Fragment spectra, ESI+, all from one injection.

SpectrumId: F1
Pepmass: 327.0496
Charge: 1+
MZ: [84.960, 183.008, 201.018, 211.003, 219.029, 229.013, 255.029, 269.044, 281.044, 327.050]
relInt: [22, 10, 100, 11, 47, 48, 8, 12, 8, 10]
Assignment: Reads as metal adduct ion. Observed at 1.6 min.

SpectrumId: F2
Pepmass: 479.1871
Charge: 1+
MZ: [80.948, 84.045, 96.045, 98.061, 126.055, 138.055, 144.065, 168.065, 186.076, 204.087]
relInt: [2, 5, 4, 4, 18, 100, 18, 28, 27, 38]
assignment: [null, "C4H6NO+", "C5H6NO+", "C5H8NO+", "C6H8NO2+", "C7H8NO2+", "C6H10NO3+", "C8H10NO3+", "C8H12NO4+", "C8H14NO5+"]
Assignment: Likely (NAG)(NAM)-None, CC(=O)NC1C(OC2C(CO)OC(O)C(NC(C)=O)C2OC(C)C(=O)O)OC(CO)C(O)C1O or a close isomer (C19H32N2O13, [M+H-H2O]+). Observed at 1.7 min.
Chance of each structure: (NAG)(NAM)-None, CC(=O)NC1C(OC2C(CO)OC(O)C(NC(C)=O)C2OC(C)C(=O)O)OC(CO)C(O)C1O as [M+H-H2O]+: 48%; (NAG)(anNAM)-None, CC(=O)NC1C(OC2C3COC(O3)C(NC(C)=O)C2OC(C)C(=O)O)OC(CO)C(O)C1O as [M+H]+: 7%; beta-MurNAc-(1->4)-GlcpNAc, CC(=O)NC1C(O)OC(CO)C(OC2OC(CO)C(O)C(OC(C)C(=O)O)C2NC(C)=O)C1O as [M+H-H2O]+: 7%; CC(=O)NC1C(OC(=O)C(C)OC2C(O)C(CO)OC(O)C2NC(C)=O)OC(CO)C(O)C1O as [M+H-H2O]+: 3%; other: 35%

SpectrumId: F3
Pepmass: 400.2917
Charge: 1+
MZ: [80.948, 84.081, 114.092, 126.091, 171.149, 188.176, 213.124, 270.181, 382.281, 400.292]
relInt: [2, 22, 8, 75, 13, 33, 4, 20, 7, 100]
assignment: [null, "C5H10N+", "C6H12NO+", "C7H12NO+", "C9H19N2O+", "C9H22N3O+", "C10H17N2O3+", "C13H24N3O3+", "C19H36N5O3+ (loss of H2O)", "precursor"]
Assignment: Tentative composition C19H38N5O4+. Observed at 1.7 min.

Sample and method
Source given for the study: environmental samples
Acquired on: Q Exactive
Study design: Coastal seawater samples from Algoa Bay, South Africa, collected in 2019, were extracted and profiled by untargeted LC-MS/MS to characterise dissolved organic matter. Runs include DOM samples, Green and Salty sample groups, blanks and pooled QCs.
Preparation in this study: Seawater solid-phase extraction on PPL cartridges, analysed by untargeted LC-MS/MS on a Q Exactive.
Extract: PPL solid-phase extraction
Material: coastal sea water DOM
Study: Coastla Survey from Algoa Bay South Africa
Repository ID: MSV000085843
